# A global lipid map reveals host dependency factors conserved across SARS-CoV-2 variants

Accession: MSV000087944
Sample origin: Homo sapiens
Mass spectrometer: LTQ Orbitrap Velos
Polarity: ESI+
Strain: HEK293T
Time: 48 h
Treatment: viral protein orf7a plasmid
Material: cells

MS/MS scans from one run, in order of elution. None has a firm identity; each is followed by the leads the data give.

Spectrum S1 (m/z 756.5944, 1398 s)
big peaks [> 25 %]: 364.2665 [C25H34NO+]	367.3304	390.2715	393.3680	418.3090 [C26H42O4+•]	712.5361	738.5620 [C43H79O7P+•] | mid-size peaks [5–25 %]: 339.3239	392.3225	615.5866 [C38H80O3P+]	713.5300 | small peaks [≤ 5 %]: 446.4185	592.4598
Annotation: Ion formula probably C43H83NO7P+. Estimated probability 0.81.

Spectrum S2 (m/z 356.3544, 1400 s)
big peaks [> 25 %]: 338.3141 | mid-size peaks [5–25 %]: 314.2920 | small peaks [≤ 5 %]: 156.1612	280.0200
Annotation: Ion formula probably C22H46NO2+. Much of the strong signal is not assigned to this ion.

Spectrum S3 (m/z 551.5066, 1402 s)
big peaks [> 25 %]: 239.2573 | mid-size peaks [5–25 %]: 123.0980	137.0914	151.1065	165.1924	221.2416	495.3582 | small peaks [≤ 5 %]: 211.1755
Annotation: The ion is C35H67O4+. A better scan would help confirm this. Much of the strong signal is not assigned to this ion.

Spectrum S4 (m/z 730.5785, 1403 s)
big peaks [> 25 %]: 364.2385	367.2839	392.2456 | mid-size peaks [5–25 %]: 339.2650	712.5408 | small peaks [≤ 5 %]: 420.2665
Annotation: Ion formula probably C41H81NO7P+. A better scan would help confirm this.

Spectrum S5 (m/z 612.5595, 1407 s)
big peaks [> 25 %]: 184.0697	264.2714	268.3013 [C18H38N+]	283.2673	311.2986	313.2748 [C19H37O3+]	339.2908 [C21H39O3+]	577.5225 [C37H69O4+ (loss of H2O + NH3)] | mid-size peaks [5–25 %]: 171.0596	191.9948	276.0805	295.8050	323.2622	358.6783	381.3638	385.7458	390.3698	392.9199	423.3844 [C27H51O3+]	470.4610 [C29H60NO3+]	492.0656	572.0965	576.8433
Annotation: The ion is C37H74NO5+. A better scan would help confirm this. Estimated probability 0.98.

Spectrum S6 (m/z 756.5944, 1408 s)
big peaks [> 25 %]: 364.2404	365.2794	392.2651	420.2719	738.5396 | mid-size peaks [5–25 %]: 337.2414	367.2885	390.2728	393.2899 [C23H39NO4+•]	712.5155
Annotation: A weak lead: PE 38:1, C43H84NO8P, [M+H-H2O]+. Estimated probability 0.51.

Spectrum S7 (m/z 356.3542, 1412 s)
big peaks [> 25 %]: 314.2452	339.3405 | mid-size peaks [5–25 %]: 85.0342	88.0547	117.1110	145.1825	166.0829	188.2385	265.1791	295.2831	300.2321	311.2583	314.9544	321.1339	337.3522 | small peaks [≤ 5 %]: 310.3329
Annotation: The ion is C22H46NO2+. Much of the strong signal is not assigned to this ion.

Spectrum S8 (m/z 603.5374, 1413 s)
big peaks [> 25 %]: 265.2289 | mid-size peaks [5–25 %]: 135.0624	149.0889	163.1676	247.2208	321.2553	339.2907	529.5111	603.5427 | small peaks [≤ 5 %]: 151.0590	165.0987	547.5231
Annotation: Ion formula probably C39H71O4+. Much of the strong signal is not assigned to this ion.

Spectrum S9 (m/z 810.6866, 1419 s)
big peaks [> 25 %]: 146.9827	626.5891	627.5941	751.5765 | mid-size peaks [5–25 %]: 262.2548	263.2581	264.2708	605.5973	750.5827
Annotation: Ion formula probably C48H92NO8+.

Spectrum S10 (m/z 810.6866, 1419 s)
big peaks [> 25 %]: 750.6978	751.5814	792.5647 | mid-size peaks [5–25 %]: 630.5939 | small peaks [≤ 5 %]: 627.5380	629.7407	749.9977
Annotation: Ion formula probably C48H92NO8+. Much of the strong signal is not assigned to this ion.

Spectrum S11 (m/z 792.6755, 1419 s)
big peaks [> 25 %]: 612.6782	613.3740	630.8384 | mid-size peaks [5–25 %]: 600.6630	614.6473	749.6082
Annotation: The ion is C48H90NO7+. A better scan would help confirm this. Much of the strong signal is not assigned to this ion.

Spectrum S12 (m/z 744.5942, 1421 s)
big peaks [> 25 %]: 364.2996 [C19H43NO3P+]	367.3499	378.3066	392.3231	726.6012 | mid-size peaks [5–25 %]: 353.3690	381.3826	406.3252 | small peaks [≤ 5 %]: 339.3194
Annotation: Ion formula probably C42H83NO7P+. A better scan would help confirm this. Estimated probability 0.71.

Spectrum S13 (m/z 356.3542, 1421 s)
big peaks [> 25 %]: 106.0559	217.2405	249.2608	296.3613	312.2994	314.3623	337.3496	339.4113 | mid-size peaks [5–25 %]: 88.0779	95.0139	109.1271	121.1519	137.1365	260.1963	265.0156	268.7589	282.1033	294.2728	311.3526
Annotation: Ion formula probably C22H46NO2+. Much of the strong signal is not assigned to this ion.

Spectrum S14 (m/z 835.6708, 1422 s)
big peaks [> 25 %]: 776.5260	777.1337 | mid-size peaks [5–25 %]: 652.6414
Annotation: The ion is C47H93N2NaO6P+. A better scan would help confirm this. Much of the strong signal is not assigned to this ion.

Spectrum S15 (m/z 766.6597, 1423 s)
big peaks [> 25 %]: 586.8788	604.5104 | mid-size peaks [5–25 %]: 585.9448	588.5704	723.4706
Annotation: The ion is C46H88NO7+. A better scan would help confirm this. Much of the strong signal is not assigned to this ion.

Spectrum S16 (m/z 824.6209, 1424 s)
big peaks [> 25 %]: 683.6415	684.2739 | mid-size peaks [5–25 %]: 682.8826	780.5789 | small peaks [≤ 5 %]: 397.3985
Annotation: The ion is C47H87NO8P+. A better scan would help confirm this.
